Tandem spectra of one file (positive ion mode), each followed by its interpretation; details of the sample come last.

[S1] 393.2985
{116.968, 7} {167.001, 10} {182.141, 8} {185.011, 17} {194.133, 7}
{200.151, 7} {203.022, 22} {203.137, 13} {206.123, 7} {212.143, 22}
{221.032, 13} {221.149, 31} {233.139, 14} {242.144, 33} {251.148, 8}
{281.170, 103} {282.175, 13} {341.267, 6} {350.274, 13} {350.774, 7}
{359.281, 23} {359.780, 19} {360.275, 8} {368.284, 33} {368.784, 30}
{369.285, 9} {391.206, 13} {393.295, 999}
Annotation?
Ion formula C22H42NaO4+; adduct and structure open. This ion alone may not settle the call. tR 7.7 min.

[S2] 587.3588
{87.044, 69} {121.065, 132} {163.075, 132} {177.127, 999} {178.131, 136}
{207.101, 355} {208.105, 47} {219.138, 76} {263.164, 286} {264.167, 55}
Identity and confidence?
Likely formula C34H50O8 ([M+H]+, ion C34H51O8+). Likely class: Benzene and substituted derivatives. tR 6.4 min.
Assigned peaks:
  m/z 263.164 C16H23O3+
  m/z 219.138 C14H19O2+
  m/z 207.101 C12H15O3+
  m/z 177.127 C12H17O+
  m/z 163.075 C10H11O2+
  m/z 121.065 C8H9O+
  m/z 87.044 C4H7O2+
Ranked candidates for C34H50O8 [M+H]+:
  Cc1cc(CCC(=O)OCCOCCOCCOC(=O)CCc2cc(C)c(O)c(C(C)(C)C)c2)cc(C(C)(C)C)c1O, p=30%
  something else, p=70%

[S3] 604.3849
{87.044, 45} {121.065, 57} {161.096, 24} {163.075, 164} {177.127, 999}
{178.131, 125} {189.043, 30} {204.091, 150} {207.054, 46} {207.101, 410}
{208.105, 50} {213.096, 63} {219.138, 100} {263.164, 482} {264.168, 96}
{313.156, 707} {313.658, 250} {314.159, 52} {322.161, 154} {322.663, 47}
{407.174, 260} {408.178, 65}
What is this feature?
[M+NH4]+ of C34H50O8, probably Cc1cc(CCC(=O)OCCOCCOCCOC(=O)CCc2cc(C)c(O)c(C(C)(C)C)c2)cc(C(C)(C)C)c1O. tR 6.4 min.
Assigned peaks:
  m/z 313.156 C23H21O+
  m/z 263.164 C16H23O3+ from *CCOC(=O)CCc1cc(C)c(O)c(C(C)(C)C)c1
  m/z 219.138 C14H19O2+ from *C(=O)CCc1cc(C)c(O)c(C(C)(C)C)c1
  m/z 213.096 C7H17O7+
  m/z 207.101 C12H15O3+
  m/z 177.127 C12H17O+ from *Cc1cc(C)c(O)c(C(C)(C)C)c1
  m/z 163.075 C10H11O2+
  m/z 121.065 C8H9O+
  m/z 87.044 C4H7O2+
Ranked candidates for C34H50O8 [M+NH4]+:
  Cc1cc(CCC(=O)OCCOCCOCCOC(=O)CCc2cc(C)c(O)c(C(C)(C)C)c2)cc(C(C)(C)C)c1O, p=78%
  something else, p=22%

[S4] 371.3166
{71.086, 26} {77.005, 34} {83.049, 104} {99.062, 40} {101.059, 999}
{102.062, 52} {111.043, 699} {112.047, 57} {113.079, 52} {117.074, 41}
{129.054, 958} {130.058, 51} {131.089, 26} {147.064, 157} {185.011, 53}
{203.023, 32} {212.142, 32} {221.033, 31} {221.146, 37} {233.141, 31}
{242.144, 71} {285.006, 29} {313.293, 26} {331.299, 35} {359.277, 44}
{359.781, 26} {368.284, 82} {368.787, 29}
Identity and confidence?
Tentatively Dioctyl adipate, CCCCCCCCOC(=O)CCCCC(=O)OCCCCCCCC or a related isomer (C22H42O4, [M+H]+). tR 7.3 min.
Assigned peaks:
  m/z 147.064 C6H11O4+
  m/z 129.054 C6H9O3+
  m/z 111.043 C6H7O2+
  m/z 101.059 C5H9O2+
  m/z 83.049 C5H7O+
Ranked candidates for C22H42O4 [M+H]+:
  Di(2-ethylhexyl) adipate, CCCCC(CC)COC(=O)CCCCC(=O)OCC(CC)CCCC, p=30%
  Dioctyl adipate, CCCCCCCCOC(=O)CCCCC(=O)OCCCCCCCC, p=10%
  something else, p=60%

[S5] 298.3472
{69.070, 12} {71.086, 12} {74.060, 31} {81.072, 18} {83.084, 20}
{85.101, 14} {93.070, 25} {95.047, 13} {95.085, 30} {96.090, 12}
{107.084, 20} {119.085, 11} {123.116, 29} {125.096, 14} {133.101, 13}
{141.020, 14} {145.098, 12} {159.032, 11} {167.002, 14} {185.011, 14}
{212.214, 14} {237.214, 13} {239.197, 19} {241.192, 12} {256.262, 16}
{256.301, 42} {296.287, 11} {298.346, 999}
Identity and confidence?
Tentative composition C20H44N+. tR 7.4 min.

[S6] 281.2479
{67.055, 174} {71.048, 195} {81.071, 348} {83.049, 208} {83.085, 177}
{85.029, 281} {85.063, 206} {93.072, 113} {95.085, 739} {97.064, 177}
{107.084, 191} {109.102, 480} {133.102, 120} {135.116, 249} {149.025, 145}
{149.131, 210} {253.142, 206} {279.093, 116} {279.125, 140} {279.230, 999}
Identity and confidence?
Tentative composition C18H33O2+. tR 6.0 min.
Assigned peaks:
  m/z 149.131 C11H17+ loss of C7H16O2
  m/z 135.116 C10H15+ loss of C8H18O2
  m/z 133.102 C10H13+ loss of C8H20O2
  m/z 109.102 C8H13+ loss of C10H20O2
  m/z 107.084 C8H11+ loss of C10H22O2
  m/z 97.064 C6H9O+ loss of C12H24O
  m/z 95.085 C7H11+ loss of C11H22O2
  m/z 85.063 C5H9O+ loss of C13H24O
  m/z 85.029 C4H5O2+ loss of C14H28
  m/z 83.085 C6H11+ loss of C12H22O2
  m/z 83.049 C5H7O+ loss of C13H26O
  m/z 81.071 C6H9+
  m/z 71.048 C4H7O+
  m/z 67.055 C5H7+

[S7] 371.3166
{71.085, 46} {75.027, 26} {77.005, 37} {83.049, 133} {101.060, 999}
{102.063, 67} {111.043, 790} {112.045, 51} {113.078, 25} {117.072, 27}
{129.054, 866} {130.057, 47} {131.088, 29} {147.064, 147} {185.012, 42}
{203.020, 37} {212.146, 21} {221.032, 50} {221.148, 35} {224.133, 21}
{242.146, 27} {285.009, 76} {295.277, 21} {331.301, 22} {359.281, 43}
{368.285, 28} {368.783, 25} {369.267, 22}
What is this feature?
Tentatively Dioctyl adipate, CCCCCCCCOC(=O)CCCCC(=O)OCCCCCCCC or a related isomer (C22H42O4, [M+H]+). Likely class: Fatty Acyls. tR 7.7 min.
Assigned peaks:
  m/z 147.064 C6H11O4+
  m/z 129.054 C6H9O3+
  m/z 111.043 C6H7O2+
  m/z 101.060 C5H9O2+
  m/z 83.049 C5H7O+
  m/z 71.085 C5H11+
Ranked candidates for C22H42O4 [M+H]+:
  Di(2-ethylhexyl) adipate, CCCCC(CC)COC(=O)CCCCC(=O)OCC(CC)CCCC, p=30%
  Dioctyl adipate, CCCCCCCCOC(=O)CCCCC(=O)OCCCCCCCC, p=10%
  something else, p=60%

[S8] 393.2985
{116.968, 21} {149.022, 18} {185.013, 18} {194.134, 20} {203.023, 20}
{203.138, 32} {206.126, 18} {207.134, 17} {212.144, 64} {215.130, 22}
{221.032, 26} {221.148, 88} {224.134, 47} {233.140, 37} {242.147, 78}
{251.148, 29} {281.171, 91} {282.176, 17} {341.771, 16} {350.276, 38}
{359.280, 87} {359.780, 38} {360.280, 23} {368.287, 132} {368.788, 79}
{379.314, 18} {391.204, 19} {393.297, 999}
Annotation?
Ion formula C22H42NaO4+; adduct and structure open. This ion alone may not settle the call. tR 6.7 min.

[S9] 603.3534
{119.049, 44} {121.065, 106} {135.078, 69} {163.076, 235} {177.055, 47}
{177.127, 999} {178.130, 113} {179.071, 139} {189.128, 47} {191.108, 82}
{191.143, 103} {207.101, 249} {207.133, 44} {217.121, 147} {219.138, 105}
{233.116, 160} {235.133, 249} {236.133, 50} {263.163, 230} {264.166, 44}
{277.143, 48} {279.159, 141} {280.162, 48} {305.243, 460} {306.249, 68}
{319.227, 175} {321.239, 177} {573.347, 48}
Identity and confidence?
Tentative composition C34H51O9+. The call may need more than this one scan. tR 6.2 min.
Assigned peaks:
  m/z 321.239 C20H33O3+
  m/z 319.227 C20H31O3+
  m/z 305.243 C20H33O2+
  m/z 279.159 C16H23O4+
  m/z 277.143 C16H21O4+
  m/z 263.163 C16H23O3+
  m/z 235.133 C14H19O3+
  m/z 233.116 C14H17O3+
  m/z 219.138 C14H19O2+
  m/z 217.121 C14H17O2+
  m/z 207.101 C12H15O3+
  m/z 191.143 C13H19O+
  m/z 189.128 C13H17O+
  m/z 179.071 C10H11O3+
  m/z 177.127 C12H17O+
  m/z 177.055 C10H9O3+
  m/z 163.076 C10H11O2+
  m/z 135.078 C9H11O+
  m/z 121.065 C8H9O+
  m/z 119.049 C8H7O+

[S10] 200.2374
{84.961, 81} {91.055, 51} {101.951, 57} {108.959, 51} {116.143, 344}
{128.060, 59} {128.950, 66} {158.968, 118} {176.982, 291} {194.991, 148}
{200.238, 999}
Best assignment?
Tentative composition C13H30N+. tR 4.7 min.

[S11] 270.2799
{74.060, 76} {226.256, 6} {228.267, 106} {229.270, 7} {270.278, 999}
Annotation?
Likely formula C17H35NO ([M+H]+, ion C17H36NO+). tR 7.6 min.
Assigned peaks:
  m/z 270.278 precursor
  m/z 228.267 C15H34N+ loss of C2H2O
  m/z 74.060 C3H8NO+ loss of C14H28
Ranked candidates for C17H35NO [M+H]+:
  Capsi-amide, CC(=O)NCCCCCCCCCCCCC(C)C, p=44%
  N-methyl-N-tetradecylacetamide, CCCCCCCCCCCCCCN(C)C(C)=O, p=19%
  something else, p=37%

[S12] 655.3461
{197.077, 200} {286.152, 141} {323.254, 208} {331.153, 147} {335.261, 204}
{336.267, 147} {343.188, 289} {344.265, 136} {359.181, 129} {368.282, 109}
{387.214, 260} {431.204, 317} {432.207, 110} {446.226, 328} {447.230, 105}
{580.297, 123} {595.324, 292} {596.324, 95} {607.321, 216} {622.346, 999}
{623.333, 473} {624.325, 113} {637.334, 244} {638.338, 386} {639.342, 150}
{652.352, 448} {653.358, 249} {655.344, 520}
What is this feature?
Tentative composition C35H52NaO10+. This ion alone may not settle the call. tR 7.4 min.
Assigned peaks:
  m/z 655.344 precursor
  m/z 637.334 C35H50NaO9+ loss of H2O
  m/z 607.321 C34H48NaO8+ loss of CH4O2
  m/z 197.077 C8H14NaO4+

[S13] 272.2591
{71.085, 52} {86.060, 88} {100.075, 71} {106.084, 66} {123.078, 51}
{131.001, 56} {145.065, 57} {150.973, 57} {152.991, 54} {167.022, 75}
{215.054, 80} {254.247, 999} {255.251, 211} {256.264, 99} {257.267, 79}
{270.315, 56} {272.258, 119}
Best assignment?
Likely formula C16H33NO2 ([M+H]+, ion C16H34NO2+). tR 5.4 min.
Assigned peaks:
  m/z 272.258 precursor
  m/z 254.247 C16H32NO+ loss of H2O
  m/z 123.078 C8H11O+ loss of C8H23NO
  m/z 100.075 C5H10NO+ loss of C11H24O
  m/z 86.060 C4H8NO+ loss of C12H26O
  m/z 71.085 C5H11+
Ranked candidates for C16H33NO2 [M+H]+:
  CCCCCCCCCCCCN1CCOC(O)C1 (in silico), p=11%
  something else, p=89%

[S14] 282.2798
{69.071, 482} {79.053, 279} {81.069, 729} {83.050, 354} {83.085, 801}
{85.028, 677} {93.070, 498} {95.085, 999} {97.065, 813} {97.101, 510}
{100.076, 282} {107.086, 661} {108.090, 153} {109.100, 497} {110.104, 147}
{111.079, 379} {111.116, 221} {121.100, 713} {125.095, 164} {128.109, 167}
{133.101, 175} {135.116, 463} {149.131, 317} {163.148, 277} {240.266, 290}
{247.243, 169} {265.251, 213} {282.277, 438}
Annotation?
Ion formula C18H36NO+; adduct and structure open. tR 7.2 min.
Assigned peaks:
  m/z 282.277 precursor
  m/z 265.251 C18H33O+ loss of NH3
  m/z 247.243 C18H31+ loss of H2O + NH3
  m/z 240.266 C16H34N+ loss of C2H2O
  m/z 149.131 C11H17+ loss of C7H19NO
  m/z 135.116 C10H15+ loss of C8H21NO
  m/z 133.101 C10H13+ loss of C8H23NO
  m/z 125.095 C8H13O+ loss of C10H23N
  m/z 121.100 C9H13+ loss of C9H23NO
  m/z 111.116 C8H15+ loss of C10H21NO
  m/z 111.079 C7H11O+ loss of C11H25N
  m/z 109.100 C8H13+ loss of C10H23NO
  m/z 107.086 C8H11+ loss of C10H25NO
  m/z 100.076 C5H10NO+ loss of C13H26
  m/z 97.101 C7H13+ loss of C11H23NO
  m/z 97.065 C6H9O+ loss of C12H27N
  m/z 95.085 C7H11+ loss of C11H25NO
  m/z 93.070 C7H9+ loss of C11H27NO
  m/z 83.085 C6H11+ loss of C12H25NO
  m/z 83.050 C5H7O+ loss of C13H29N
  m/z 81.069 C6H9+
  m/z 79.053 C6H7+
  m/z 69.071 C5H9+

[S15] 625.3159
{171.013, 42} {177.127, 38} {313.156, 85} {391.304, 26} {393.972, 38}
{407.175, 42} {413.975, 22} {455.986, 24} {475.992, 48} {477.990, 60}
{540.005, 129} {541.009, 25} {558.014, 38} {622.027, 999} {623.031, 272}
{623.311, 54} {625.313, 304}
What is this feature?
Tentative composition C34H50KO8+. This ion alone may not settle the call. Some main peaks are unassigned, so the spectrum may be mixed. tR 6.7 min.

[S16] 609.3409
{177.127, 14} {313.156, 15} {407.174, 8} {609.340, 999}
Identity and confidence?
[M+Na]+ of C34H50O8, probably Cc1cc(CCC(=O)OCCOCCOCCOC(=O)CCc2cc(C)c(O)c(C(C)(C)C)c2)cc(C(C)(C)C)c1O. Likely class: Benzene and substituted derivatives. This ion alone may not settle the call. tR 6.4 min.
Assigned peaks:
  m/z 609.340 precursor
  m/z 177.127 C12H17O+ from *Cc1cc(C)c(O)c(C(C)(C)C)c1

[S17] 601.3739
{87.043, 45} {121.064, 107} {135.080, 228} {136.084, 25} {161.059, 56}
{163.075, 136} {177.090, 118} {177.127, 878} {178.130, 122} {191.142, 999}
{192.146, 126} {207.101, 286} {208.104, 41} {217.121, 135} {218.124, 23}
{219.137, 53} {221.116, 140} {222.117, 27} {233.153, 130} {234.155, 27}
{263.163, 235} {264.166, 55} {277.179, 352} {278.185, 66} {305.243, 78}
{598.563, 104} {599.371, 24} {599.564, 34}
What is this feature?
Tentatively COc1c(C)cc(CCC(=O)OCCOCCOCCOC(=O)CCc2cc(C)c(O)c(C(C)(C)C)c2)cc1C(C)(C)C or a related isomer (C35H52O8, [M+H]+). tR 7.9 min.
Assigned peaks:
  m/z 305.243 C20H33O2+
  m/z 277.179 C17H25O3+
  m/z 263.163 C16H23O3+
  m/z 233.153 C15H21O2+
  m/z 221.116 C13H17O3+
  m/z 219.137 C14H19O2+
  m/z 217.121 C14H17O2+
  m/z 207.101 C12H15O3+
  m/z 191.142 C13H19O+
  m/z 177.127 C12H17O+
  m/z 177.090 C11H13O2+
  m/z 163.075 C10H11O2+
  m/z 161.059 C10H9O2+
  m/z 135.080 C9H11O+
  m/z 121.064 C8H9O+
  m/z 87.043 C4H7O2+

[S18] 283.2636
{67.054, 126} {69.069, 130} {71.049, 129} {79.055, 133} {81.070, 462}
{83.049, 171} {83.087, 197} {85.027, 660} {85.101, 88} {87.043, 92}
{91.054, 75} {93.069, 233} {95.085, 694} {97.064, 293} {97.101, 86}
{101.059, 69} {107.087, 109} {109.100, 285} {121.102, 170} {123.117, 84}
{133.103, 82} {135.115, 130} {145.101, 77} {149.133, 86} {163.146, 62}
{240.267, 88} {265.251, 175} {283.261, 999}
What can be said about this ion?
Likely formula C18H34O2 ([M+H]+, ion C18H35O2+). This scan alone may not settle the call. tR 7.5 min.
Assigned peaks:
  m/z 283.261 precursor
  m/z 265.251 C18H33O+ loss of H2O
  m/z 149.133 C11H17+ loss of C7H18O2
  m/z 135.115 C10H15+ loss of C8H20O2
  m/z 123.117 C9H15+ loss of C9H20O2
  m/z 121.102 C9H13+ loss of C9H22O2
  m/z 109.100 C8H13+ loss of C10H22O2
  m/z 107.087 C8H11+ loss of C10H24O2
  m/z 101.059 C5H9O2+ loss of C13H26
  m/z 97.101 C7H13+ loss of C11H22O2
  m/z 97.064 C6H9O+ loss of C12H26O
  m/z 95.085 C7H11+ loss of C11H24O2
  m/z 93.069 C7H9+ loss of C11H26O2
  m/z 91.054 C7H7+ loss of C11H28O2
  m/z 87.043 C4H7O2+ loss of C14H28
  m/z 85.101 C6H13+ loss of C12H22O2
  m/z 85.027 C4H5O2+ loss of C14H30
  m/z 83.087 C6H11+
  m/z 83.049 C5H7O+
  m/z 81.070 C6H9+
  m/z 79.055 C6H7+
  m/z 71.049 C4H7O+
  m/z 69.069 C5H9+
  m/z 67.054 C5H7+
Ranked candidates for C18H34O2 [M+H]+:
  octadecane-2,4-dione, CCCCCCCCCCCCCCC(=O)CC(C)=O, p=38%
  6,10,14-trimethylpentadecane-2,4-dione, CC(=O)CC(=O)CC(C)CCCC(C)CCCC(C)C, p=6%
  6,10,13-trimethylpentadecane-2,4-dione, CCC(C)CCC(C)CCCC(C)CC(=O)CC(C)=O, p=3%
  something else, p=53%

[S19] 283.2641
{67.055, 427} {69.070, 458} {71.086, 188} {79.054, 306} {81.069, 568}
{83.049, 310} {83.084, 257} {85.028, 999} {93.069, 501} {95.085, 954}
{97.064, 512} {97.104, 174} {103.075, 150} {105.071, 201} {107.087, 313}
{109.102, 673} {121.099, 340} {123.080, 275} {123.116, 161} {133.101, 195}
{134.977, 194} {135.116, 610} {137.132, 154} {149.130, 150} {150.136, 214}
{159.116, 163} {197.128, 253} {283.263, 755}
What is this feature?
Likely formula C18H34O2 ([M+H]+, ion C18H35O2+). This scan alone may not settle the call. tR 6.2 min.
Assigned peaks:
  m/z 283.263 precursor
  m/z 149.130 C11H17+ loss of C7H18O2
  m/z 137.132 C10H17+ loss of C8H18O2
  m/z 135.116 C10H15+ loss of C8H20O2
  m/z 133.101 C10H13+ loss of C8H22O2
  m/z 123.116 C9H15+ loss of C9H20O2
  m/z 123.080 C8H11O+ loss of C10H24O
  m/z 121.099 C9H13+ loss of C9H22O2
  m/z 109.102 C8H13+ loss of C10H22O2
  m/z 105.071 C8H9+ loss of C10H26O2
  m/z 103.075 C5H11O2+ loss of C13H24
  m/z 97.064 C6H9O+ loss of C12H26O
  m/z 95.085 C7H11+ loss of C11H24O2
  m/z 93.069 C7H9+ loss of C11H26O2
  m/z 85.028 C4H5O2+ loss of C14H30
  m/z 83.084 C6H11+
  m/z 83.049 C5H7O+
  m/z 81.069 C6H9+
  m/z 79.054 C6H7+
  m/z 71.086 C5H11+
  m/z 69.070 C5H9+
  m/z 67.055 C5H7+

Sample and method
Acquired on: maXis
Run details: run type: blank
